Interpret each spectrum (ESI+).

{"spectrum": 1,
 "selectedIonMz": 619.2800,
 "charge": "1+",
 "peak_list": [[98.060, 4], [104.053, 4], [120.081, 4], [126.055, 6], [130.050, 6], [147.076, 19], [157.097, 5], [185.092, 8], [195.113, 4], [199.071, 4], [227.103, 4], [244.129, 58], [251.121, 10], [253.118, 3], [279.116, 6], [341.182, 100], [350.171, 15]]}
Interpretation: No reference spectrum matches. Tentative formulas, best first: C30H43N4O8S+ (100% of fragment height). Small ions: 157.097 C7H13N2O2+, 147.076 C5H11N2O3+, 130.050 C5H8NO3+, 126.055 C6H8NO2+. Retention 2.3 min.

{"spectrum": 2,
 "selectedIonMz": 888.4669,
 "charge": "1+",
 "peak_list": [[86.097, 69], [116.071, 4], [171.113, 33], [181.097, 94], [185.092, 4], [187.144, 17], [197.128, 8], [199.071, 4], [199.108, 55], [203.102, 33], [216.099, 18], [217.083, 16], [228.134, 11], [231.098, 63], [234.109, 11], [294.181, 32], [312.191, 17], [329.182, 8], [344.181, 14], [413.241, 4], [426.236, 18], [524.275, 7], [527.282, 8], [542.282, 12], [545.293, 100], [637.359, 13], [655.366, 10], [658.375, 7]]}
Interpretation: Assigned ions: 231.098 C9H15N2O5+, 199.108 C9H15N2O3+, 181.097 C9H13N2O2+, 86.097 C5H12N+. Ion C38H66N9O15+, likely [M+H]+ of C38H65N9O15; structure open. Likely class: Polypeptides. Confidence 0.80. Retention 2.4 min.

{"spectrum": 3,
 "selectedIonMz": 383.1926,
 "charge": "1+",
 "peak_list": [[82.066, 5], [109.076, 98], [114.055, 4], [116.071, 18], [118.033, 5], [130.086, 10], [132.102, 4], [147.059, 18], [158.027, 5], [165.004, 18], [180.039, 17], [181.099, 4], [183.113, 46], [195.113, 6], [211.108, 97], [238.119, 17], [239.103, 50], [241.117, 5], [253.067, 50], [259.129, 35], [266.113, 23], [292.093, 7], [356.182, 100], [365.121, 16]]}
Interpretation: Main product ions: 356.182 C16H26N3O6+, 239.103 C11H15N2O4+, 211.108 C10H15N2O3+, 109.076 C6H9N2+. Ion C17H27N4O6+, likely [M+H]+ of C17H26N4O6; structure open. Confidence 0.70. Retention 2.4 min.

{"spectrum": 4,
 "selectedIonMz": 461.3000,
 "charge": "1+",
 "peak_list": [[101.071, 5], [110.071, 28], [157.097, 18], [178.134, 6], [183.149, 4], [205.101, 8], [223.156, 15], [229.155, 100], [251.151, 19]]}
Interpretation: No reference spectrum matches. No confident formula. Small ions: 157.097 C7H13N2O2+, 110.071 C5H8N3+, 101.071 C4H9N2O+. Commonly read as 110.071 (histidine immonium), though other structures fit. Retention 2.4 min.

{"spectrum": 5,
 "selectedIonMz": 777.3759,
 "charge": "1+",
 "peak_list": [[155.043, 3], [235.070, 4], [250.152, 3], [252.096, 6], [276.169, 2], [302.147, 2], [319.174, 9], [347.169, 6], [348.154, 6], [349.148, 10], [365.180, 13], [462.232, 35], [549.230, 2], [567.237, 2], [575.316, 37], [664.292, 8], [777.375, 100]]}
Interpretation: Ion C33H54N8NaO12+, likely [M+Na]+ of C33H54N8O12; structure open. Confidence 0.71. Retention 2.5 min.

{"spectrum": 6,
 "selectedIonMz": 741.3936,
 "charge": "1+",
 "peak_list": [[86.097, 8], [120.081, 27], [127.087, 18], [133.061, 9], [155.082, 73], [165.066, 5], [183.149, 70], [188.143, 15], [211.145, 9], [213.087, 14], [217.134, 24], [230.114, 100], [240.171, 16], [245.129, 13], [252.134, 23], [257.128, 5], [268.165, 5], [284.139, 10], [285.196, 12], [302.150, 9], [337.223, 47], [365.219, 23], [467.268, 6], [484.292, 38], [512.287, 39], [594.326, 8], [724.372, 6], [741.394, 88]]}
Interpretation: Assigned ions: 230.114 C9H16N3O4+, 155.082 C7H11N2O2+. Ion C36H53N8O9+, likely [M+H]+ of C36H52N8O9; structure open. Confidence 0.85. Retention 2.5 min.
Possible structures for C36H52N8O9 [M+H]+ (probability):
CCC(C)C(NC(=O)C1CCCN1C(=O)CNC(=O)C1CCCN1C(=O)C(N)Cc1ccccc1)C(=O)N1CCCC1C(=O)NC(CC(N)=O)C(=O)O 47%
other 53%

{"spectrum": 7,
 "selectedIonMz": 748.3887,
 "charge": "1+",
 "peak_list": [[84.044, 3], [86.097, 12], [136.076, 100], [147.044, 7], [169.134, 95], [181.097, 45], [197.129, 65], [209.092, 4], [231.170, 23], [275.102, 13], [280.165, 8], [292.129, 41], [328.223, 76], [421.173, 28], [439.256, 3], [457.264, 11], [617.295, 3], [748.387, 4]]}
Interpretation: Fragment formulas: 328.223 C16H30N3O4+, 292.129 C14H18N3O4+, 197.129 C10H17N2O2+, 181.097 C9H13N2O2+, 169.134 C9H17N2O+, 136.076 C8H10NO+. [M+H]+ of C35H53N7O11; a weak lead is CC(C)CC(NC(=O)C(NC(=O)C1CCCN1C(=O)C(CCC(=O)O)NC(=O)C(CCC(N)=O)NC(=O)C(N)Cc1ccc(O)cc1)C(C)C)C(=O)O or something close to it. Likely class: Carboxylic acids and derivatives. Confidence 0.52. Retention 2.5 min.
Possible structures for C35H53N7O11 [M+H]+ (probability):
CC(C)CC(NC(=O)C(NC(=O)C1CCCN1C(=O)C(CCC(=O)O)NC(=O)C(CCC(N)=O)NC(=O)C(N)Cc1ccc(O)cc1)C(C)C)C(=O)O 37%
other 63%

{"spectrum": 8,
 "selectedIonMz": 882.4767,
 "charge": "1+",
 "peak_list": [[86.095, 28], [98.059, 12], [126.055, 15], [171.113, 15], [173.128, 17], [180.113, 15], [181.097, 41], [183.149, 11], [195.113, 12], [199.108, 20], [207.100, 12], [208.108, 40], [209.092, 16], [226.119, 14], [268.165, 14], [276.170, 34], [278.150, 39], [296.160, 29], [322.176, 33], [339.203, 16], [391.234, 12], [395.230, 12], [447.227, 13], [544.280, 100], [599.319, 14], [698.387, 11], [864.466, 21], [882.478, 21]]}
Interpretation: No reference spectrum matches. No confident formula. Mass differences fit H2O to 864.466. Small ions: 173.128 C8H17N2O2+, 171.113 C8H15N2O2+, 126.055 C6H8NO2+. Retention 2.5 min.

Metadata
Organisms in the study include: Pseudomonas, Bacillus
Instrument: Q Exactive
Medium: LB agar
Time: 96 h
Project: Pseud Bac timecourse 2
Accession: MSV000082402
